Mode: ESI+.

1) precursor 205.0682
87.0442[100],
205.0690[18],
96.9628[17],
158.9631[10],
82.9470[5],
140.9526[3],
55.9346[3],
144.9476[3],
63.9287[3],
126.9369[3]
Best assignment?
Likely Mannitol, OCC(O)C(O)C(O)C(O)CO or a close isomer (C6H14O6, [M+Na]+). Another ion of the same compound would help confirm this. (p = 0.84) The spectrum may be mixed. Elutes at 429 s. Collision energy 60.
Peaks:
87.0442 C4H7O2+
205.0690 precursor

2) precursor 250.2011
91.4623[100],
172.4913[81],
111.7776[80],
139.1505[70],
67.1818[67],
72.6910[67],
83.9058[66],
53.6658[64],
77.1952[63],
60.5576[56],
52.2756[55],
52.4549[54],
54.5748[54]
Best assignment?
Tentative composition C12H28NO4+. A better scan would help confirm this. Much of the strong signal is not assigned to this ion. Elutes at 423 s. Collision energy 60.

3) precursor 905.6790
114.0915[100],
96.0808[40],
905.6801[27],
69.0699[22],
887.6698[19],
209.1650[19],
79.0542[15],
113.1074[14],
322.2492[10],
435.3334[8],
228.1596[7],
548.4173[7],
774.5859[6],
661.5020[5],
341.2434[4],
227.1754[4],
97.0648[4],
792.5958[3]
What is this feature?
Losses from the precursor: H2O to 887.6698. By mass alone: 114.0915 C6H12NO+, 113.1074 C6H13N2+, 96.0808 C6H10N+, 79.0542 C6H7+, 69.0699 C5H9+. Elutes at 411 s. Collision energy 60.

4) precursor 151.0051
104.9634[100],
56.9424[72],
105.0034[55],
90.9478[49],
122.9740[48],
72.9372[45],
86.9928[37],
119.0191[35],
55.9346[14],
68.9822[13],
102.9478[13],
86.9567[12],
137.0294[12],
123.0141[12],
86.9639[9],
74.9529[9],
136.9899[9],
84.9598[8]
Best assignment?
Reads as inorganic or metal-containing ion. (p = 0.80) The spectrum may be mixed. Elutes at 432 s. Collision energy 60.

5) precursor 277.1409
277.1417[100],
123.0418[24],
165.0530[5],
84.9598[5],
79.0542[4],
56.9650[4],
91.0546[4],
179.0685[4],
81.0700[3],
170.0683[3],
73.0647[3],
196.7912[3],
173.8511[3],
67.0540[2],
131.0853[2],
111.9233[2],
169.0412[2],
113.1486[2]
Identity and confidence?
Tentative composition C14H22NaO4+. A better scan would help confirm this. (p = 0.72). Elutes at 432 s. Collision energy 60.
Peaks:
67.0540 C5H7+
73.0647 C4H9O+
79.0542 C6H7+
81.0700 C6H9+
91.0546 C7H7+
123.0418 C5H8NaO2+
131.0853 C10H11+
165.0530 C7H10NaO3+
179.0685 C8H12NaO3+
277.1417 precursor

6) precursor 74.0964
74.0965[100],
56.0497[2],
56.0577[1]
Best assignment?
Composition C4H12N+; not identified further. A better scan would help confirm this. Elutes at 413 s. Collision energy 60.

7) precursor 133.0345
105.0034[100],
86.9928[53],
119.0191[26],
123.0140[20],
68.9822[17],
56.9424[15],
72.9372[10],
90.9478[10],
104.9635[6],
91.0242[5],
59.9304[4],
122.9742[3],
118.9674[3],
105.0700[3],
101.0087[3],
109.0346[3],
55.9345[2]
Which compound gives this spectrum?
Likely magnesium adduct ion: MgC3H9O4+. (p = 0.97). Elutes at 409 s. Collision energy 60.

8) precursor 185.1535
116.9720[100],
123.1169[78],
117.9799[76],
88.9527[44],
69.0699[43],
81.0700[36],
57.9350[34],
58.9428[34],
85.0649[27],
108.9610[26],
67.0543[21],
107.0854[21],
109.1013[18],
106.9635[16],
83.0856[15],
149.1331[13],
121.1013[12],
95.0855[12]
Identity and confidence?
Likely formula C11H20O2 ([M+H]+, ion C11H21O2+). The spectrum may be mixed. Elutes at 407 s. Collision energy 60.

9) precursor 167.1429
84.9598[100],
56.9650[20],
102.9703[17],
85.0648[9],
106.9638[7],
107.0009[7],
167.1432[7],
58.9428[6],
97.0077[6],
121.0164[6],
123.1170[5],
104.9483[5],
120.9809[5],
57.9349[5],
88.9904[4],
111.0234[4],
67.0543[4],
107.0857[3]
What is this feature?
Composition C11H19O+; not identified further. Another ion of the same compound would help confirm this. Much of the strong signal is not assigned to this ion. The spectrum may be mixed. Elutes at 407 s. Collision energy 60.

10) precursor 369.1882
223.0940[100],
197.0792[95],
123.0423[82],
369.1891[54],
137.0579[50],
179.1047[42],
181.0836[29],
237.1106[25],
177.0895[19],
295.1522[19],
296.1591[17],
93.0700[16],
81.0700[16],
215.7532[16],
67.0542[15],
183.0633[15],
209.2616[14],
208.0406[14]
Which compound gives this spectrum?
Likely formula C17H30O7 ([M+Na]+, ion C17H30NaO7+). (p = 0.81). Elutes at 420 s. Collision energy 60.
Peaks:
67.0542 C5H7+
81.0700 C6H9+
93.0700 C7H9+
123.0423 C5H8NaO2+
137.0579 C6H10NaO2+
177.0895 C9H14NaO2+
179.1047 C9H16NaO2+
181.0836 C8H14NaO3+
183.0633 C7H12NaO4+
197.0792 C8H14NaO4+
223.0940 C10H16NaO4+
237.1106 C11H18NaO4+
295.1522 C14H24NaO5+
369.1891 precursor

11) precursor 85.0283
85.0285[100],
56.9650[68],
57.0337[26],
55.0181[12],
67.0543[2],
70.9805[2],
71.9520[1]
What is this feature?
Composition C4H5O2+; not identified further. A better scan would help confirm this. The spectrum may be mixed. Elutes at 426 s. Collision energy 60.

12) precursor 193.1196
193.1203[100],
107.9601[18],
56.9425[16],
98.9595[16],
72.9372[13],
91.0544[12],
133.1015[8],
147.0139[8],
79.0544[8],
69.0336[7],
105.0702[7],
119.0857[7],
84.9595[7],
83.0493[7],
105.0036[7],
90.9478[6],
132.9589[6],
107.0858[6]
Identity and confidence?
Tentative composition C10H18NaO2+. Elutes at 414 s. Collision energy 60.

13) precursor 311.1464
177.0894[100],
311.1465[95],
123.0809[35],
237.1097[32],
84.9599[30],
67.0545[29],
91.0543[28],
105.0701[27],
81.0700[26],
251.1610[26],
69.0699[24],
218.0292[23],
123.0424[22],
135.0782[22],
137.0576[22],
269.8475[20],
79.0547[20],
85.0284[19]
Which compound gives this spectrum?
Tentative composition C14H24NaO6+. (p = 0.55). Elutes at 415 s. Collision energy 60.
Peaks:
67.0545 C5H7+
69.0699 C5H9+
79.0547 C6H7+
81.0700 C6H9+
85.0284 C4H5O2+
91.0543 C7H7+
105.0701 C8H9+
123.0424 C5H8NaO2+
123.0809 C8H11O+
135.0782 C7H12NaO+
137.0576 C6H10NaO2+
177.0894 C9H14NaO2+
237.1097 C11H18NaO4+
311.1465 precursor

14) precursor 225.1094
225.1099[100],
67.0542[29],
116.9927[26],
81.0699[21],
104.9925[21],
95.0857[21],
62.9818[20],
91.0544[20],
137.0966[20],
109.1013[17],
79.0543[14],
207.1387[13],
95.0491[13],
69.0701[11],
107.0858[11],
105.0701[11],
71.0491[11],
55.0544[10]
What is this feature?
Tentative composition C10H18NaO4+. (p = 0.76). Elutes at 416 s. Collision energy 60.
Peaks:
55.0544 C4H7+
67.0542 C5H7+
69.0701 C5H9+
71.0491 C4H7O+
79.0543 C6H7+
81.0699 C6H9+
91.0544 C7H7+
95.0491 C6H7O+
95.0857 C7H11+
105.0701 C8H9+
107.0858 C8H11+
109.1013 C8H13+
137.0966 C9H13O+
225.1099 precursor
Chance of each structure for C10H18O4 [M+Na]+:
Sebacic acid, O=C(O)CCCCCCCCC(=O)O, p=11%
other, p=89%

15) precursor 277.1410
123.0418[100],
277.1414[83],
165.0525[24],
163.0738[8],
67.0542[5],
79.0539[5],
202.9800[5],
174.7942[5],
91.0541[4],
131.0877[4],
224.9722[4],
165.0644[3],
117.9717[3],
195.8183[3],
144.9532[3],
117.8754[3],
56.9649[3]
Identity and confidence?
Tentative composition C14H22NaO4+. (p = 0.73). Elutes at 408 s. Collision energy 60.
Peaks:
67.0542 C5H7+
79.0539 C6H7+
91.0541 C7H7+
123.0418 C5H8NaO2+
163.0738 C8H12NaO2+
165.0525 C7H10NaO3+
277.1414 precursor

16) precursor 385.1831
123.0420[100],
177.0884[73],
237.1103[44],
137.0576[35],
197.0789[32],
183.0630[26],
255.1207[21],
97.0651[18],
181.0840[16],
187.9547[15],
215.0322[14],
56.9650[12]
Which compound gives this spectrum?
Ranked ion formulas (unconfirmed): C17H30NaO8+, score 0.63. The first would be C17H30O8 as [M+Na]+. If C17H30NaO8+: peaks explained: 255.1207 C11H20NaO5+, 237.1103 C11H18NaO4+, 197.0789 C8H14NaO4+, 183.0630 C7H12NaO4+, 181.0840 C8H14NaO3+, 177.0884 C9H14NaO2+, 137.0576 C6H10NaO2+, 123.0420 C5H8NaO2+, 97.0651 C6H9O+. Elutes at 419 s. Collision energy 60.

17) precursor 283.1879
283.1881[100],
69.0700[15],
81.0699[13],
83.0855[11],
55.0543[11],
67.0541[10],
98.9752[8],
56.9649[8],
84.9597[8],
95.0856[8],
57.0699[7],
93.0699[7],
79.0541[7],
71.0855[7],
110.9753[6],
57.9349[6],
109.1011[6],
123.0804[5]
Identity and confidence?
Likely formula C14H28O4 ([M+Na]+, ion C14H28NaO4+). (p = 0.78). Elutes at 423 s. Collision energy 60.
Peaks:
55.0543 C4H7+
57.0699 C4H9+
67.0541 C5H7+
69.0700 C5H9+
71.0855 C5H11+
79.0541 C6H7+
81.0699 C6H9+
83.0855 C6H11+
93.0699 C7H9+
95.0856 C7H11+
109.1011 C8H13+
123.0804 C8H11O+
283.1881 precursor

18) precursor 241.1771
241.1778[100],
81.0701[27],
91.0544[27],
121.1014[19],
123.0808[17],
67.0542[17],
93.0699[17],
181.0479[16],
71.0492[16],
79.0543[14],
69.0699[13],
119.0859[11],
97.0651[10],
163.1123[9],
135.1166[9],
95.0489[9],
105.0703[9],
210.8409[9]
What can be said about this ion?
Tentative composition C12H26NaO3+. The call may need more than this one scan. (p = 0.63). Elutes at 418 s. Collision energy 60.
Peaks:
67.0542 C5H7+
69.0699 C5H9+
71.0492 C4H7O+
79.0543 C6H7+
81.0701 C6H9+
93.0699 C7H9+
97.0651 C6H9O+
121.1014 C9H13+
135.1166 C10H15+
241.1778 precursor

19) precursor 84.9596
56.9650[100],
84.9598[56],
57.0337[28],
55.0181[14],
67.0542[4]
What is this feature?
Reads as inorganic or metal-containing ion. (p = 0.80). Elutes at 434 s. Collision energy 60.

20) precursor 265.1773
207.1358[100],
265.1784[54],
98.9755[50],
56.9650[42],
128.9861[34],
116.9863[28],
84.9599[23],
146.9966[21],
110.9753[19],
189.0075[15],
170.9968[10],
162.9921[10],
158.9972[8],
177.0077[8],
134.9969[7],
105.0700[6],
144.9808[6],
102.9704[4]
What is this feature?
Tentative composition C14H26NaO3+. Another ion of the same compound would help confirm this. Much of the strong signal is not assigned to this ion. The spectrum may be mixed. Elutes at 428 s. Collision energy 60.

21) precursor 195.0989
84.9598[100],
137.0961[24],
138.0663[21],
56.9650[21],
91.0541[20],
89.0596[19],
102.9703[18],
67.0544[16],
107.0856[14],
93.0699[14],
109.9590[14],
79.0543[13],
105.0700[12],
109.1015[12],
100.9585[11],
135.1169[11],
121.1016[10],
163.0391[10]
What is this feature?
Tentative composition C9H16NaO3+. The call may need more than this one scan. Elutes at 409 s. Collision energy 60.

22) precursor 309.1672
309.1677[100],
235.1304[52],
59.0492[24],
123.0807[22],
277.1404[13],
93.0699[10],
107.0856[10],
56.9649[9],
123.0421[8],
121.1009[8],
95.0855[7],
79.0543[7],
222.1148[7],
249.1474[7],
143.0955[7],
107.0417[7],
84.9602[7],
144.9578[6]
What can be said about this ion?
Likely formula C15H26O5 ([M+Na]+, ion C15H26NaO5+). A better scan would help confirm this. (p = 0.71). Elutes at 419 s. Collision energy 60.
Peaks:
59.0492 C3H7O+
79.0543 C6H7+
93.0699 C7H9+
95.0855 C7H11+
107.0856 C8H11+
121.1009 C9H13+
123.0421 C5H8NaO2+
123.0807 C8H11O+
235.1304 C12H20NaO3+
277.1404 C14H22NaO4+
309.1677 precursor

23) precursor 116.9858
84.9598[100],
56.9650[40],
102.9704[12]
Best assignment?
Reads as inorganic or metal-containing ion. (p = 0.80). Elutes at 419 s. Collision energy 60.

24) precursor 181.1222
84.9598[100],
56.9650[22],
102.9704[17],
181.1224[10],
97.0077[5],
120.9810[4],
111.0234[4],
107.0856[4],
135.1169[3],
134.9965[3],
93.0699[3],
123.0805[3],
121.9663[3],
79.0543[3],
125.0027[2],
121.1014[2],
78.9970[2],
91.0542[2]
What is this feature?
Tentative composition C11H17O2+. The call may need more than this one scan. Much of the strong signal is not assigned to this ion. The spectrum may be mixed. Elutes at 417 s. Collision energy 60.

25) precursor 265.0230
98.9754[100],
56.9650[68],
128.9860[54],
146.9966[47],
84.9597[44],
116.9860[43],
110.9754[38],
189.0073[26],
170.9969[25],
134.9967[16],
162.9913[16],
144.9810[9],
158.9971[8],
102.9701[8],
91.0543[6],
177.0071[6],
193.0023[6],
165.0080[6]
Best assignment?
Likely calcium adduct ion: CaC7H13O8+. (p = 0.84). Elutes at 416 s. Collision energy 60.

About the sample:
Organism or sample type: Cormus domestica
MS platform: Thermo Q Exactive Orbitrap
Sample metadata: material: fruit; extract: ethanol:water 4:1; time: T3 (ripening stage 3); method: positive mode, data-dependent top5 MS2; chromatography: Reversed phase; ACQUITY UPLC BEH C18 (100 x 2.1mm,1.7um)
Title: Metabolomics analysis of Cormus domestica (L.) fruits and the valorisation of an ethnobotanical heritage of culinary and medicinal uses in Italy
